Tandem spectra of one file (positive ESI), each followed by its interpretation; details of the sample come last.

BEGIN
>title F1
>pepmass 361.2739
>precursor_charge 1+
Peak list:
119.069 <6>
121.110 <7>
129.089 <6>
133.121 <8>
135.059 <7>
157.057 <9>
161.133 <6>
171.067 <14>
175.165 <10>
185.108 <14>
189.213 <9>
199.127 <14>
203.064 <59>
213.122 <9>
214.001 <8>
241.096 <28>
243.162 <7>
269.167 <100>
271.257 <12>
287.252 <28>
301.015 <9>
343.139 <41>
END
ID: Tentative composition C23H37O3+. Much of the strong signal is not assigned to this ion. Retention time: 9.6 min.

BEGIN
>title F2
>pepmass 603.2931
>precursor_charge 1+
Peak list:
93.070 <6> = C7H9+
95.086 <17> = C7H11+
98.984 <7> = H4O4P+
109.101 <11> = C8H13+
121.101 <10> = C9H13+
123.117 <10> = C9H15+
135.117 <10> = C10H15+
147.117 <7> = C11H15+
155.010 <57> = C3H8O5P+
163.149 <6> = C12H19+
175.148 <10> = C13H19+
177.163 <6>
189.164 <16> = C14H21+
203.179 <17> = C15H23+
243.026 <7> = C6H12O8P+
245.225 <7>
259.243 <11> = C19H31+
269.226 <62> = C20H29+
287.237 <100> = C20H31O+
317.063 <9> = C9H18O10P+
361.273 <28> = C23H37O3+
441.240 <19> = C23H38O6P+
END
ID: Tentative composition C29H48O11P+. Confidence 0.69. Retention time: 9.6 min.

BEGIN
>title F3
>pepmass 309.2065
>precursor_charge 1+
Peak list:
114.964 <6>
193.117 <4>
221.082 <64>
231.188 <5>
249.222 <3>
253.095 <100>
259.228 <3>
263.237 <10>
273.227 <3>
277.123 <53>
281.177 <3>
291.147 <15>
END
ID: The ion is C18H29O4+. This scan alone may not settle the call. Much of the strong signal is not assigned to this ion. Retention time: 10.0 min.

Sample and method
Species: Homo sapiens
Acquired on: LTQ Orbitrap Velos
Method: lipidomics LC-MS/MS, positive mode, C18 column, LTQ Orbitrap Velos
Treatment: mock infection
Material: cultured lung cells, lipid extract
Extract: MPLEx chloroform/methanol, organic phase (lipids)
Strain: Calu-3
Time: 36 h
Project: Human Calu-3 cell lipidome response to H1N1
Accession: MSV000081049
